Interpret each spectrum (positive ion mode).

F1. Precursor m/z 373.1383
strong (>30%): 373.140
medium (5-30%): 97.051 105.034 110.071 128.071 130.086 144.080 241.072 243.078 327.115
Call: No confident formula. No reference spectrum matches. RT 213 s.

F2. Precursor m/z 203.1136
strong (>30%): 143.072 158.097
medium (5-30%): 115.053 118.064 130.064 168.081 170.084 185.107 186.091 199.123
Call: Likely formula C12H14N2O ([M+H]+, ion C12H15N2O+). Confidence 0.76. RT 247 s.
Peak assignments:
115.053: C9H7+ (loss of C3H8N2O)
118.064: C8H8N+ (loss of C4H7NO)
130.064: C9H8N+ (loss of C3H7NO)
158.097: C11H12N+ (loss of CH3NO)
168.081: C12H10N+ (loss of H2O + NH3)
185.107: C12H13N2+ (loss of H2O)
186.091: C12H12NO+ (loss of NH3)

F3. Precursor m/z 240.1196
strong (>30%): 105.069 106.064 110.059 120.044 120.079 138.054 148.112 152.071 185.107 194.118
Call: Likely formula C12H17NO4 ([M+H]+, ion C12H18NO4+). A better scan would help confirm this. Confidence 0.81. RT 255 s.
Peak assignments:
105.069: C8H9+
106.064: C7H8N+
110.059: C6H8NO+
120.044: C7H6NO+
120.079: C8H10N+
138.054: C7H8NO2+
148.112: C10H14N+ (loss of C2H4O4)
152.071: C8H10NO2+ (loss of C4H8O2)
194.118: C11H16NO2+ (loss of CH2O2)
Structure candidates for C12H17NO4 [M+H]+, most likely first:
CC1=C(C(=O)O)C(C(C)C)C(C(=O)O)=C(C)N1 13%
CCCC1C(C(=O)O)=C(C)NC(C)=C1C(=O)O 8%
not listed 79%

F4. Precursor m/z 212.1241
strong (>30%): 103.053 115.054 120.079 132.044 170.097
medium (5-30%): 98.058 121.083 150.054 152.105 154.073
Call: Best ion formula, uncertain: C11H18NO3+. A better scan would help confirm this. Confidence 0.76. RT 296 s.
Peak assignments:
98.058: C5H8NO+
103.053: C8H7+
115.054: C9H7+ (loss of C2H11NO3)
120.079: C8H10N+ (loss of C3H8O3)
132.044: C8H6NO+ (loss of C3H12O2)
150.054: C8H8NO2+ (loss of C3H10O)
152.105: C9H14NO+ (loss of C2H4O2)

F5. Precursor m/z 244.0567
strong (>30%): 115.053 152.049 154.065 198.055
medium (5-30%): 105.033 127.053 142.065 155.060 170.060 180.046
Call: Tentative formulas, best first: C13H10NO4+ (81% of fragment height). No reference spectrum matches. RT 284 s.

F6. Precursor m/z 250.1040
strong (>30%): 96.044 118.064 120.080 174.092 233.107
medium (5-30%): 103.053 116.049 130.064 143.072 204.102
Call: Neutral losses: C5H8O4 to 118.064. Tentative formulas, best first: C13H16NO4+ (89% of fragment height). Top candidate: [M+H]+ of C13H15NO4. Assuming C13H16NO4+: main product ions: 204.102 C12H14NO2+, 174.092 C11H12NO+, 130.064 C9H8N+, 120.080 C8H10N+, 118.064 C8H8N+, 116.049 C8H6N+, 103.053 C8H7+, 96.044 C5H6NO+. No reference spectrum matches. RT 314 s.

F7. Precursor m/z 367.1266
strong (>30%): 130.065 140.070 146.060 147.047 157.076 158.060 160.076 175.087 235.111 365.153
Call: Tentative formulas, best first: C12H23N4O7S+ (91% of fragment height). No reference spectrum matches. RT 266 s.

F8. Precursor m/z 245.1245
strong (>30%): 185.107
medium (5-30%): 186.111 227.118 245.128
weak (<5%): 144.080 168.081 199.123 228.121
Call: Likely formula C14H16N2O2 ([M+H]+, ion C14H17N2O2+). A better scan would help confirm this. Confidence 0.73. RT 240 s.
Peak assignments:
185.107: C12H13N2+ (loss of C2H4O2)
227.118: C14H15N2O+ (loss of H2O)
245.128: C14H17N2O2+ (precursor)

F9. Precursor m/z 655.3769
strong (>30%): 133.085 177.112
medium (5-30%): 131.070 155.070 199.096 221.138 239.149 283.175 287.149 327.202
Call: Tentative formulas, best first: C38H55O9+ (96% of fragment height). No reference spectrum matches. RT 353 s.

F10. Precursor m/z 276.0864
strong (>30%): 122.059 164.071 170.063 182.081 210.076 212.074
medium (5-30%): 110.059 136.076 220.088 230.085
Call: Tentative formulas, best first: C11H18NO5S+ (84% of fragment height). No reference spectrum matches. RT 246 s.

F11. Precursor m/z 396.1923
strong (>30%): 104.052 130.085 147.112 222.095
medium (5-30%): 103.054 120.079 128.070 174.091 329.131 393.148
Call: Likely formula C19H29N3O4S ([M+H]+, ion C19H30N3O4S+). Confidence 0.78. RT 301 s.
Peak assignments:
103.054: C8H7+
104.052: C4H10NS+
120.079: C8H10N+
128.070: C6H10NO2+
130.085: C6H12NO2+
147.112: C6H15N2O2+
174.091: C11H12NO+
222.095: C12H16NOS+
329.131: C18H21N2O2S+ (loss of CH9NO2)

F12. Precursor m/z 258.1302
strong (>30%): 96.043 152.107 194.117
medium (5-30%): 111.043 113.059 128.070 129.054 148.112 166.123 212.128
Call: Likely formula C12H19NO5 ([M+H]+, ion C12H20NO5+). Confidence 0.73. RT 294 s.
Peak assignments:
96.043: C5H6NO+
111.043: C6H7O2+
113.059: C6H9O2+
128.070: C6H10NO2+
129.054: C6H9O3+
148.112: C10H14N+
152.107: C9H14NO+
166.123: C10H16NO+ (loss of C2H4O4)
194.117: C11H16NO2+ (loss of CH2O2 + H2O)
212.128: C11H18NO3+ (loss of CH2O2)

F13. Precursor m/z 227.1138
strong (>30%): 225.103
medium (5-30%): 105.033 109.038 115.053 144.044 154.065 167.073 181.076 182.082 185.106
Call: Tentative formulas, best first: C14H15N2O+ (96% of fragment height). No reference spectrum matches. RT 243 s.

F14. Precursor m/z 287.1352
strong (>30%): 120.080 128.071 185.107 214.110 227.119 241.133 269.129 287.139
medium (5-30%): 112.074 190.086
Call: Tentative formulas, best first: C16H19N2O3+ (96% of fragment height). Top candidate: [M+H]+ of C16H18N2O3. Assuming C16H19N2O3+: fragment formulas: 269.129 C16H17N2O2+, 241.133 C15H17N2O+, 227.119 C14H15N2O+, 190.086 C11H12NO2+, 185.107 C12H13N2+, 128.071 C6H10NO2+, 120.080 C8H10N+, 112.074 C6H10NO+. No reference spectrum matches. RT 217 s.

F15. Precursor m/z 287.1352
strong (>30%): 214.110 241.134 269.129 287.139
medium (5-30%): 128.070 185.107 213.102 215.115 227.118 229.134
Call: Tentative formulas, best first: C16H19N2O3+ (92% of fragment height). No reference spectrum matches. RT 222 s.

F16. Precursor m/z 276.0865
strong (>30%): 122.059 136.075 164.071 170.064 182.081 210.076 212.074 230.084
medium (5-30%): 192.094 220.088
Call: Tentative formulas, best first: C11H18NO5S+ (87% of fragment height). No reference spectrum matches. RT 251 s.

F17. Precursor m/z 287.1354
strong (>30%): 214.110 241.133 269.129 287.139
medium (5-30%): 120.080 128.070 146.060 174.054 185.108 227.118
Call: Tentative formulas, best first: C16H19N2O3+ (88% of fragment height). Top candidate: [M+H]+ of C16H18N2O3. Assuming C16H19N2O3+: assigned ions: 269.129 C16H17N2O2+, 241.133 C15H17N2O+, 227.118 C14H15N2O+, 185.108 C12H13N2+, 174.054 C10H8NO2+, 146.060 C9H8NO+, 128.070 C6H10NO2+, 120.080 C8H10N+. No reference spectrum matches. RT 214 s.

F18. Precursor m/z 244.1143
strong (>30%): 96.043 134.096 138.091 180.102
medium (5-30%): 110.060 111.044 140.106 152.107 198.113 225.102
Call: Tentative formulas, best first: C11H18NO5+ (91% of fragment height). Top candidate: [M+H]+ of C11H17NO5. Assuming C11H18NO5+: main product ions: 198.113 C10H16NO3+, 180.102 C10H14NO2+, 152.107 C9H14NO+, 140.106 C8H14NO+, 138.091 C8H12NO+, 134.096 C9H12N+, 111.044 C6H7O2+, 110.060 C6H8NO+, 96.043 C5H6NO+. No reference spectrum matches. RT 225 s.

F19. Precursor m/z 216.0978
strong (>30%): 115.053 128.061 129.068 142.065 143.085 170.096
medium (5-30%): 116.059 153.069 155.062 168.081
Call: Likely formula C13H13NO2 ([M+H]+, ion C13H14NO2+). Confidence 0.78. RT 252 s.
Peak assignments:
115.053: C9H7+
129.068: C10H9+ (loss of C3H5NO2)
142.065: C10H8N+ (loss of C3H6O2)
143.085: C11H11+ (loss of C2H3NO2)
153.069: C12H9+ (loss of CH5NO2)
168.081: C12H10N+ (loss of CH4O2)
170.096: C12H12N+ (loss of CH2O2)

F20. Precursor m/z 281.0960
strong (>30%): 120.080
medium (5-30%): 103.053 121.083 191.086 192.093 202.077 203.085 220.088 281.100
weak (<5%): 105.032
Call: Reads as calcium adduct ion (CaC15H17N2O+). Confidence 0.50. RT 391 s.

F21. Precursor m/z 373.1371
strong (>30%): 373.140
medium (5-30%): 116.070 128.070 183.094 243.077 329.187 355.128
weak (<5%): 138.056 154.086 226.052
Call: Neutral losses: H2O to 355.128. Tentative formulas, best first: C19H21N2O6+ (82% of fragment height); C14H26N2NaO6S+ (90% of fragment height). Top candidate: [M+H]+ of C19H20N2O6. Assuming C19H21N2O6+: fragments: 355.128 C19H19N2O5+, 154.086 C8H12NO2+, 138.056 C7H8NO2+, 128.070 C6H10NO2+, 116.070 C5H10NO2+. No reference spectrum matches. RT 225 s.

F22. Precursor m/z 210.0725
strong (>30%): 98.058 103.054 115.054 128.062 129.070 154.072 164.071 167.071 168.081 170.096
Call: Tentative formulas, best first: C10H12NO4+ (62% of fragment height). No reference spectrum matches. RT 255 s.

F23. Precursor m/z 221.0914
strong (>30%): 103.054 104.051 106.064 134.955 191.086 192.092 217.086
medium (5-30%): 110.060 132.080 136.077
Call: Best ion formula, uncertain: C11H13N2O3+. A better scan would help confirm this. RT 229 s.

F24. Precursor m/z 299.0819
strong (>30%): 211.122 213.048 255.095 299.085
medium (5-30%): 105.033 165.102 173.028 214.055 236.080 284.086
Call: Best ion formula, uncertain: C16H15N2O2S+. Confidence 0.72. RT 286 s.
Peak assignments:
105.033: C7H5O+
211.122: C14H15N2+ (loss of C2O2S)
213.048: C12H9N2S+ (loss of C4H6O2)
255.095: C15H15N2S+ (loss of CO2)
299.085: C16H15N2O2S+ (precursor)

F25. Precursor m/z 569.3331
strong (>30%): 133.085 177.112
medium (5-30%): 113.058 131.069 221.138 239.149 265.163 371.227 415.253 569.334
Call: Best ion formula, uncertain: C31H45N4O6+. This ion alone may not settle the call. Confidence 0.70. RT 380 s.
Peak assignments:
113.058: C6H9O2+
131.069: C6H11O3+
569.334: C31H45N4O6+ (precursor)

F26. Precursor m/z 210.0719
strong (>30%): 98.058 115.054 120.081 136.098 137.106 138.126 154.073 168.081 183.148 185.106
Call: No confident formula. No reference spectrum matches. RT 249 s.

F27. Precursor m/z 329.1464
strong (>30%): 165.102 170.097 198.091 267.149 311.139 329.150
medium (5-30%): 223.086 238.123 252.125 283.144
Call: Best ion formula, uncertain: C18H21N2O4+. A better scan would help confirm this. Confidence 0.76. RT 295 s.
Peak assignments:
165.102: C9H13N2O+
170.097: C12H12N+
198.091: C13H12NO+
223.086: C14H11N2O+
238.123: C16H16NO+ (loss of C2H5NO3)
267.149: C17H19N2O+ (loss of CH2O3)
283.144: C17H19N2O2+ (loss of CH2O2)
311.139: C18H19N2O3+ (loss of H2O)
329.150: C18H21N2O4+ (precursor)

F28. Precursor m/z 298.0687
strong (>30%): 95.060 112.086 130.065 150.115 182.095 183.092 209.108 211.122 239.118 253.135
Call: No confident formula. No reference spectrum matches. RT 246 s.

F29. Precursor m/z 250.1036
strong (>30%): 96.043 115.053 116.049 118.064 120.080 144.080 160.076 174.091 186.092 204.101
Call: Neutral losses: C5H8O4 to 118.064. Tentative formulas, best first: C13H16NO4+ (100% of fragment height). Top candidate: [M+H]+ of C13H15NO4. Assuming C13H16NO4+: peaks explained: 204.101 C12H14NO2+, 186.092 C12H12NO+, 174.091 C11H12NO+, 160.076 C10H10NO+, 120.080 C8H10N+, 118.064 C8H8N+, 116.049 C8H6N+, 115.053 C9H7+, 96.043 C5H6NO+. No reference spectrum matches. RT 302 s.

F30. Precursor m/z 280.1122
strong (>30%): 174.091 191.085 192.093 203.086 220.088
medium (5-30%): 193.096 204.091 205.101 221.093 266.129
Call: Reads as calcium adduct ion (CaC17H20O+). Confidence 0.54. RT 291 s.

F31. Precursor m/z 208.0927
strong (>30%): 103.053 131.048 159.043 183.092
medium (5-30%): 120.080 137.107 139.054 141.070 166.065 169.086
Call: No confident formula. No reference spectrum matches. RT 233 s.

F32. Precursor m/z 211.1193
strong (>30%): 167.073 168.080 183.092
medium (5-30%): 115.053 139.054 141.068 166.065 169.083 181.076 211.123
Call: Likely formula C14H14N2 ([M+H]+, ion C14H15N2+). Confidence 0.83. RT 220 s.
Peak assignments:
115.053: C9H7+ (loss of C5H8N2)
139.054: C11H7+ (loss of C3H8N2)
141.068: C11H9+ (loss of C3H6N2)
166.065: C12H8N+ (loss of C2H7N)
168.080: C12H10N+ (loss of C2H5N)
181.076: C12H9N2+ (loss of C2H6)
183.092: C12H11N2+ (loss of C2H4)
211.123: C14H15N2+ (precursor)

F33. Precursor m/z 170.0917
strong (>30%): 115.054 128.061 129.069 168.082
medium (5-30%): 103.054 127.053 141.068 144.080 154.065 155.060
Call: Best ion formula, uncertain: C7H12N3O2+. Much of the strong signal is not assigned to this ion. RT 256 s.

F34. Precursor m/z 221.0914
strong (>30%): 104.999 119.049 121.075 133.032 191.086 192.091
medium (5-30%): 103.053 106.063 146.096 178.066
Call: Best ion formula, uncertain: C11H13N2O3+. A better scan would help confirm this. RT 213 s.

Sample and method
Source: Photorhabdus or Xenorhabdus
Acquired on: impact
Study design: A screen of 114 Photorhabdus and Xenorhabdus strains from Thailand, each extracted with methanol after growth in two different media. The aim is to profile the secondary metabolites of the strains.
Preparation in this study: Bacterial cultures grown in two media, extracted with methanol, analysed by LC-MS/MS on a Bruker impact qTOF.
Material: bacterial culture extract
Method: Bruker impact qTOF LC-MS/MS
Extract: methanol
Project: PhotoXeno Thai screen
